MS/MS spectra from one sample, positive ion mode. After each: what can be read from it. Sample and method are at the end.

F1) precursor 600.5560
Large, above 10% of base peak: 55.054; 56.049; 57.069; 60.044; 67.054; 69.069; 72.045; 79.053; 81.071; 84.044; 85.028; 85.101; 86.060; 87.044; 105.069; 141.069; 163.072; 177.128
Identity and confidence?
C36H74NO5+; most likely C36H73NO5 as [M+H]+. No structure assigned. Class: Sphingolipids. This scan alone may not settle the call. Observed at 877 s.
Peaks:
177.128: C12H17O+
105.069: C8H9+
87.044: C4H7O2+
86.060: C4H8NO+
85.101: C6H13+
85.028: C4H5O2+
84.044: C4H6NO+
72.045: C3H6NO+
69.069: C5H9+
67.054: C5H7+
60.044: C2H6NO+
57.069: C4H9+
56.049: C3H6N+
55.054: C4H7+

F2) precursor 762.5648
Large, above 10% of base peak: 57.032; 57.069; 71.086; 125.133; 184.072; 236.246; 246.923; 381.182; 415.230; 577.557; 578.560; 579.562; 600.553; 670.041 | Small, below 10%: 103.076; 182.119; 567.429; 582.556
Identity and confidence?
Probably PS O-35:1, C41H80NO9P, as [M+H]+. Observed at 889 s.
Peaks:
600.553: C36H74NO5+
577.557: C38H73O3+
381.182: C20H30O5P+
125.133: C9H17+
103.076: C5H11O2+
71.086: C5H11+
57.069: C4H9+

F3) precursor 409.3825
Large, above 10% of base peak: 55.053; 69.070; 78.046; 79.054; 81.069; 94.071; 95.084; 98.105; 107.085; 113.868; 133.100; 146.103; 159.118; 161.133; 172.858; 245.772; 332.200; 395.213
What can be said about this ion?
Tentative composition C30H49+. Much of the strong signal is not assigned to this ion. Observed at 909 s.

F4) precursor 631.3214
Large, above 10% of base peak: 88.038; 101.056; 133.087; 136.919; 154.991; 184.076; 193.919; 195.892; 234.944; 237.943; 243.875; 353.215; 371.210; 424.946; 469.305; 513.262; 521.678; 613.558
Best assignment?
Small ions: 133.087 C6H13O3+, 88.038 C3H6NO2+. No formula scored well. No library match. Observed at 911 s.

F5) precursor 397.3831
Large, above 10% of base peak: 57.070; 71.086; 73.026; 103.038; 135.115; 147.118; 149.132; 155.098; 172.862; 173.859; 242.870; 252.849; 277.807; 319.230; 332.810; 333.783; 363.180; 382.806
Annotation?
Tentative composition C29H49+. Much of the strong signal is not assigned to this ion. Observed at 924 s.

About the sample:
Source: Tunicata
Instrument: 6545 Q-TOF LC/MS
Preparation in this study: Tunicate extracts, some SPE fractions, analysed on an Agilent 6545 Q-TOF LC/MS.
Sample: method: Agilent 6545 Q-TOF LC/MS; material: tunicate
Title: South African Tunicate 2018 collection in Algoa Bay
